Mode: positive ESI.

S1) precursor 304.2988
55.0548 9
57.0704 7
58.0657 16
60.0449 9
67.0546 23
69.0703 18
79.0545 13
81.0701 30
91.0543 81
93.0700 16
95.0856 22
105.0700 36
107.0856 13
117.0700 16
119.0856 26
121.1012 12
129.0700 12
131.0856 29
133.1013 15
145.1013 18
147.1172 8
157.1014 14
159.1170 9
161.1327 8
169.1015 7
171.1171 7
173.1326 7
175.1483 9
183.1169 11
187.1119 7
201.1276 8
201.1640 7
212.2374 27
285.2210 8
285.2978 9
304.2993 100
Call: Ion formula probably C21H38N+. This scan alone may not settle the call. Elutes at 5.3 min.

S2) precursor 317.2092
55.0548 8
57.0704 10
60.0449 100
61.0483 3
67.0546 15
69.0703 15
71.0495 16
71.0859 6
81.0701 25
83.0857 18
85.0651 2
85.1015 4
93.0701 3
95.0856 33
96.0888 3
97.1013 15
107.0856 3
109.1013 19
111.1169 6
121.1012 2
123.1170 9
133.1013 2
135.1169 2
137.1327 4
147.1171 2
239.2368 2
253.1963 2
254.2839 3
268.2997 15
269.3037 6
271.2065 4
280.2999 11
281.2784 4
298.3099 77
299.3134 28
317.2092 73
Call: Ion formula probably C18H30NaO3+. Elutes at 5.3 min.

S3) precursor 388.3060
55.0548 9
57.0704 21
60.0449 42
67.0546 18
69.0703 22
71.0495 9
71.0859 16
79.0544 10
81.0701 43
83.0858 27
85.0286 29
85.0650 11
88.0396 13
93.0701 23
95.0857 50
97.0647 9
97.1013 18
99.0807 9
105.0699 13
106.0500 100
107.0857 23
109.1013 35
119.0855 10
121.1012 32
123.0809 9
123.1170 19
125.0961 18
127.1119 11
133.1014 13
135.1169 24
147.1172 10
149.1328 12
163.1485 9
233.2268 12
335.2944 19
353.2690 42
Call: Losses from the precursor: H2O + NH3 to 353.2690. Main product ions: 106.0500 C3H8NO3+, 95.0857 C7H11+. Ion formula probably C21H42NO5+. Elutes at 5.3 min.

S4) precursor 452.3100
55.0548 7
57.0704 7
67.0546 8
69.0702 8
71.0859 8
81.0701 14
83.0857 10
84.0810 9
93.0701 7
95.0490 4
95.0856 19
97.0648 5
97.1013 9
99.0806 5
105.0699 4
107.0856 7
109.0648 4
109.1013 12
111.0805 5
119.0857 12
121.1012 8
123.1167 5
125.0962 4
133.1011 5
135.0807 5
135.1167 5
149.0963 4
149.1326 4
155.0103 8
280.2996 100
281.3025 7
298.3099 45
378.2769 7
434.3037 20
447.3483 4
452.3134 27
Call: Low-mass fragments fit 119.0857 C9H11+, 109.1013 C8H13+, 95.0856 C7H11+, 83.0857 C6H11+, 81.0701 C6H9+. Formula: undetermined. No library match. Elutes at 5.3 min.

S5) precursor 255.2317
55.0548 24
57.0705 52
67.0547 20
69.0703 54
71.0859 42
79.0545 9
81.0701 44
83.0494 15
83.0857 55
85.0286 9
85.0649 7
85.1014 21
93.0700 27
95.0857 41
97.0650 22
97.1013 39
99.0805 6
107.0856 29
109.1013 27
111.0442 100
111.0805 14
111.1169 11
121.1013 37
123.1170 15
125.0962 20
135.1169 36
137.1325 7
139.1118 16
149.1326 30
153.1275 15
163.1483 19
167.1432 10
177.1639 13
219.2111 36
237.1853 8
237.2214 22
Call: Losses from the precursor: H2O to 237.2214, 2 H2O to 219.2111. Composition C16H31O2+; not identified further. Likely class: Fatty Acyls. Elutes at 5.3 min.

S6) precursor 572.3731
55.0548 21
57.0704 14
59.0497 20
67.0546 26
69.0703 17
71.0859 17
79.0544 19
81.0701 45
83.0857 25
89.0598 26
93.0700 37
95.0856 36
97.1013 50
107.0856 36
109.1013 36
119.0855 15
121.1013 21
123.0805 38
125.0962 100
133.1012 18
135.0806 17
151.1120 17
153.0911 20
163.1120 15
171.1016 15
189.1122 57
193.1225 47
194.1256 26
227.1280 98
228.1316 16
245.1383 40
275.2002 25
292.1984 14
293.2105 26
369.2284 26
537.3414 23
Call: Ion formula probably C30H55NO7P+. This scan alone may not settle the call. Elutes at 5.3 min.

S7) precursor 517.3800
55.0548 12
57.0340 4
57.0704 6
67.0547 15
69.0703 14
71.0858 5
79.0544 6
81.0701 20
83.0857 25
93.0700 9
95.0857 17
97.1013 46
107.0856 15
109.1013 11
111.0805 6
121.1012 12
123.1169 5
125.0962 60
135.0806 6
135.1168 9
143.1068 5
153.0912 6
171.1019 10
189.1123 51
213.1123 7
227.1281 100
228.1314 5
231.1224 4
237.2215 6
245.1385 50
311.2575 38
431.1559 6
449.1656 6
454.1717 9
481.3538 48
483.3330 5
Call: Low-mass fragments fit 107.0856 C8H11+, 97.1013 C7H13+, 95.0857 C7H11+, 83.0857 C6H11+, 81.0701 C6H9+. Formula: undetermined. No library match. Elutes at 5.3 min.

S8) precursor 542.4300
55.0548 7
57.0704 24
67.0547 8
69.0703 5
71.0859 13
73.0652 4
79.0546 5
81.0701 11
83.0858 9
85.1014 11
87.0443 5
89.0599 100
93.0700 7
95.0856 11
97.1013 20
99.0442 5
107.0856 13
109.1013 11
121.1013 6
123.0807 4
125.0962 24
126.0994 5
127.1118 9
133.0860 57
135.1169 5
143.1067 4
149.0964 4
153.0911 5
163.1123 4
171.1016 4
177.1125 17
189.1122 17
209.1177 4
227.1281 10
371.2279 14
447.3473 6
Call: Tentatively CCCCCCCCCCCOCCOCCOCCOCCOCCOCCOCCOCCO or a related isomer (C27H56O9, [M+NH4]+). Likely class: Organooxygen compounds. Elutes at 5.3 min.
Candidates for C27H56O9 [M+NH4]+, with the chance of each: CCCCCCCCCCCOCCOCCOCCOCCOCCOCCOCCOCCO, p=42%; none of these, p=58%

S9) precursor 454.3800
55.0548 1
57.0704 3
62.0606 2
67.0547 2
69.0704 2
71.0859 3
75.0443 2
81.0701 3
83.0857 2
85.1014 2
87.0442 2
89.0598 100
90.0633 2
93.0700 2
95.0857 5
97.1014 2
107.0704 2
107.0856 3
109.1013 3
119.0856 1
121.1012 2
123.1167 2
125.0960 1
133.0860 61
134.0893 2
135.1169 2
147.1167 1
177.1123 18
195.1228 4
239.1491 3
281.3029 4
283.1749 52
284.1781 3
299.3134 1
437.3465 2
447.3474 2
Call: Low-mass fragments fit 89.0598 C4H9O2+. Often a marker: 89.0598 (polyethylene glycol unit); isomers are possible. Formula: undetermined. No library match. Elutes at 5.3 min.

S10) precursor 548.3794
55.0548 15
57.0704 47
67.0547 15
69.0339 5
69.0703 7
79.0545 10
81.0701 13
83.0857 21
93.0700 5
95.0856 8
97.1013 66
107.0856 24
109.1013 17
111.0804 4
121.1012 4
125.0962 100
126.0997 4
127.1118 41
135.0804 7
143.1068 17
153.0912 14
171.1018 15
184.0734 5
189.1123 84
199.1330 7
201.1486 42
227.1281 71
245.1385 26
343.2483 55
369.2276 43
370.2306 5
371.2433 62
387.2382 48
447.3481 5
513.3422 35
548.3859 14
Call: Losses from the precursor: H2O + NH3 to 513.3422. Peaks explained: 371.2433 C20H35O6+, 227.1281 C12H19O4+, 189.1123 C9H17O4+, 97.1013 C7H13+. Ion formula probably C28H54NO9+. Elutes at 5.3 min.

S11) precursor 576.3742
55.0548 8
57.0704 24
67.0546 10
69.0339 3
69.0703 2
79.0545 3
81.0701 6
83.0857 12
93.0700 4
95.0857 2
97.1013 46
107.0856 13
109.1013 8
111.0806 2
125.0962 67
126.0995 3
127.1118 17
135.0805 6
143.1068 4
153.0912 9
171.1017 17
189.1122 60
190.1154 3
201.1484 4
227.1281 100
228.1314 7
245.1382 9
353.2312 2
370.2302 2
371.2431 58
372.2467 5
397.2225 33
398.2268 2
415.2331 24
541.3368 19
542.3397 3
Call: Losses from the precursor: H2O + NH3 to 541.3368. Ion formula probably C29H54NO10+. Elutes at 5.3 min.

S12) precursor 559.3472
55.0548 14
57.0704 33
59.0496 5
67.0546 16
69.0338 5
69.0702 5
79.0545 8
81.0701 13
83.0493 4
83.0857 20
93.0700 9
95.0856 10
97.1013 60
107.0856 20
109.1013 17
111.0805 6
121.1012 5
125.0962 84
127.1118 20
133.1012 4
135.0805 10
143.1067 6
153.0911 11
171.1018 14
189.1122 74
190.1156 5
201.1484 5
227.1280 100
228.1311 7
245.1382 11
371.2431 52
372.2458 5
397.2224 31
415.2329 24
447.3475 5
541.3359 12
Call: Losses from the precursor: H2O to 541.3359. Ion formula probably C29H51O10+. Elutes at 5.3 min.

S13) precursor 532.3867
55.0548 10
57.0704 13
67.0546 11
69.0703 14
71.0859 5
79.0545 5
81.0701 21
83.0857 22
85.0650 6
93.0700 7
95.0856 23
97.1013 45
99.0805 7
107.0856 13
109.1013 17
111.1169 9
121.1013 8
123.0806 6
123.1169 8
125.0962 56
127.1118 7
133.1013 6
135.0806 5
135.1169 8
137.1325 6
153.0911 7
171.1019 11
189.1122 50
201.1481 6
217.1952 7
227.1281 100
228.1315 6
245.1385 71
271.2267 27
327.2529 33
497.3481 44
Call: Fragments: 245.1385 C12H21O5+, 227.1281 C12H19O4+, 189.1122 C9H17O4+, 97.1013 C7H13+. Ion formula probably C28H54NO8+. Elutes at 5.3 min.

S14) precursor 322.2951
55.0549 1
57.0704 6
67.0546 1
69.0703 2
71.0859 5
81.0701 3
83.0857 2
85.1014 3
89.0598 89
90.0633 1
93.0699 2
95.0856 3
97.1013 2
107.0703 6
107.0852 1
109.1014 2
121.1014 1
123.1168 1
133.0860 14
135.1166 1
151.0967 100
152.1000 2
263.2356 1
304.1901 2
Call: Fragment formulas: 151.0967 C6H15O4+, 107.0703 C4H11O3+. Likely 2-[2-(2-undecoxyethoxy)ethoxy]ethanol, CCCCCCCCCCCOCCOCCOCCO or a close isomer (C17H36O4, [M+NH4]+). Likely class: Organooxygen compounds. Elutes at 5.3 min.
Candidates for C17H36O4 [M+NH4]+, with the chance of each: 2-[2-(2-undecoxyethoxy)ethoxy]ethanol, CCCCCCCCCCCOCCOCCOCCO, p=71%; none of these, p=29%

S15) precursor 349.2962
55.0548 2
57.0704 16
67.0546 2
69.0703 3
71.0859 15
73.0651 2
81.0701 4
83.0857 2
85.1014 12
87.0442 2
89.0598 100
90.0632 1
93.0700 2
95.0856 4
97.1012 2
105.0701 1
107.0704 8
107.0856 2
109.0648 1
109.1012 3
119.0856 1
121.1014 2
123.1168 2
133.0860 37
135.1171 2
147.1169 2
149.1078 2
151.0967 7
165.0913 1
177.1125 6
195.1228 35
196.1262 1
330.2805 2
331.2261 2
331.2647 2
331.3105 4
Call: Fragments: 195.1228 C8H19O5+, 71.0859 C5H11+, 57.0704 C4H9+. Tentatively 2-[2-[2-(2-undecoxyethoxy)ethoxy]ethoxy]ethanol, CCCCCCCCCCCOCCOCCOCCOCCO or a related isomer (C19H40O5, [M+H]+). Elutes at 5.3 min.
Candidates for C19H40O5 [M+H]+, with the chance of each: 2-[2-[2-(2-undecoxyethoxy)ethoxy]ethoxy]ethanol, CCCCCCCCCCCOCCOCCOCCOCCO, p=53%; 2-[2-[2-[2-(3-methyldecoxy)ethoxy]ethoxy]ethoxy]ethanol, CCCCCCCC(C)CCOCCOCCOCCOCCO, p=5%; none of these, p=42%

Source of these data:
Source: Homo sapiens
MS platform: Q Exactive
Sample metadata: material: vagina; clinical group: healthy; method: C18 positive ESI, Q Exactive; extract: ethanol-water (9:1)
Data set: Amerindians UrbanizationGradient
